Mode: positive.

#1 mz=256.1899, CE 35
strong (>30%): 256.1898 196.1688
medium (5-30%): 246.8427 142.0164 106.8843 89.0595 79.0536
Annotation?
Tentative composition C14H26NO3+. (p = 0.68). RT 259 s.
Annotated peaks: 79.0536 C6H7+ | 196.1688 C12H22NO+ (C2H4O2 lost) | 256.1898 C14H26NO3+ (precursor)

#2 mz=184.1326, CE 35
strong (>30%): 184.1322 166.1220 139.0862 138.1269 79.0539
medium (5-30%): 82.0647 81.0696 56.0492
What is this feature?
Ion C10H18NO2+, likely [M+H]+ of C10H17NO2; structure open. (p = 0.82). RT 259 s.
Annotated peaks: 56.0492 C3H6N+ | 79.0539 C6H7+ | 81.0696 C6H9+ | 82.0647 C5H8N+ | 138.1269 C9H16N+ (CH2O2 lost) | 166.1220 C10H16NO+ (H2O lost) | 184.1322 C10H18NO2+ (precursor)

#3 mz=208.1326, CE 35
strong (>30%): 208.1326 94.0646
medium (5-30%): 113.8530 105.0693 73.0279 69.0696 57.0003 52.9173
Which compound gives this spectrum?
Ion C12H18NO2+, likely [M]+ of C12H18NO2; structure open. (p = 0.70). RT 259 s.
Annotated peaks: 69.0696 C5H9+ | 73.0279 C3H5O2+ | 94.0646 C6H8N+ | 105.0693 C8H9+ | 208.1326 C12H18NO2+ (precursor)

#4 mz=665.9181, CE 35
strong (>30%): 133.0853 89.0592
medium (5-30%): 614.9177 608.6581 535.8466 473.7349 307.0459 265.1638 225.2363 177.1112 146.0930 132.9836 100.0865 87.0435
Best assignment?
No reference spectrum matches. No confident formula. The spectrum may be mixed. RT 264 s.

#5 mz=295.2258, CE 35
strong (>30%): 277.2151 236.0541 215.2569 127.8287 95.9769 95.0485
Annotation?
Tentative composition C18H31O3+. Much of the strong signal is not assigned to this ion. RT 265 s.

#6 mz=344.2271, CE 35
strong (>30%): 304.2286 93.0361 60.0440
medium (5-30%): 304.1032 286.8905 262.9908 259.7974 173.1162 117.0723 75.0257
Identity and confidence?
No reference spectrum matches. No confident formula. RT 268 s.

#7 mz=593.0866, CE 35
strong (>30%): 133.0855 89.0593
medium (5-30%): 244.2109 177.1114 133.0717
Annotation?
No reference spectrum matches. No confident formula. The spectrum may be mixed. RT 269 s.

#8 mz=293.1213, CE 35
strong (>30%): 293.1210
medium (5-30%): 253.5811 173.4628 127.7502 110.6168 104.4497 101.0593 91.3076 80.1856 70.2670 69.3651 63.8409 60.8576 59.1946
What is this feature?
Tentative composition C11H18N4NaO4+. A better scan would help confirm this. RT 269 s.

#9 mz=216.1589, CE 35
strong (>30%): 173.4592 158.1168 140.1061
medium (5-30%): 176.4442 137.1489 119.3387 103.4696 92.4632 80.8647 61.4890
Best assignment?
Ion formula C11H22NO3+; adduct and structure open. Much of the strong signal is not assigned to this ion. RT 271 s.

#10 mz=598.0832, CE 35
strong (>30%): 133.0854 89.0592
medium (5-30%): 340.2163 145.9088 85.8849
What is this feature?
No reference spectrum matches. No confident formula. The spectrum may be mixed. RT 277 s.

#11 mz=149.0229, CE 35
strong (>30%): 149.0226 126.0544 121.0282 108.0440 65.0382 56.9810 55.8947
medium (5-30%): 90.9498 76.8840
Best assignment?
Ion formula C8H5O3+; adduct and structure open. A better scan would help confirm this. Much of the strong signal is not assigned to this ion. RT 279 s.

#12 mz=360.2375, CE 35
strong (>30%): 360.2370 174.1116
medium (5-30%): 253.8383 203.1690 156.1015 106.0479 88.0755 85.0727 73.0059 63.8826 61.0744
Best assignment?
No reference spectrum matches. Tentative formulas, best first: C18H34NO6+, score 0.21. RT 279 s.

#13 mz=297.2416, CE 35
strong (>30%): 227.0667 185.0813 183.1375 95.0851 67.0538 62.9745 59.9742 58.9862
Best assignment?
Tentative composition C18H33O3+. Much of the strong signal is not assigned to this ion. RT 283 s.

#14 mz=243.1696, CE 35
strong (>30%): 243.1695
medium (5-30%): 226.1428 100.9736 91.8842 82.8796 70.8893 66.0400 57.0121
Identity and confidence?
Tentative composition C12H23N2O3+. A better scan would help confirm this. RT 285 s.

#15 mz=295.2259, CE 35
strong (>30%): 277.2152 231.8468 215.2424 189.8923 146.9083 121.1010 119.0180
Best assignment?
Ion formula C18H31O3+; adduct and structure open. Much of the strong signal is not assigned to this ion. RT 288 s.

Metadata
Source: Homo sapiens
Acquired on: Obitrap ID-X Tribrid
Material: tibial bone
Method: HILIC, positive ESI, metabolomics
Decomposition stage: Skeletonised
Clinical group: deceased body donor
Time: 872 days post-mortem
Dataset: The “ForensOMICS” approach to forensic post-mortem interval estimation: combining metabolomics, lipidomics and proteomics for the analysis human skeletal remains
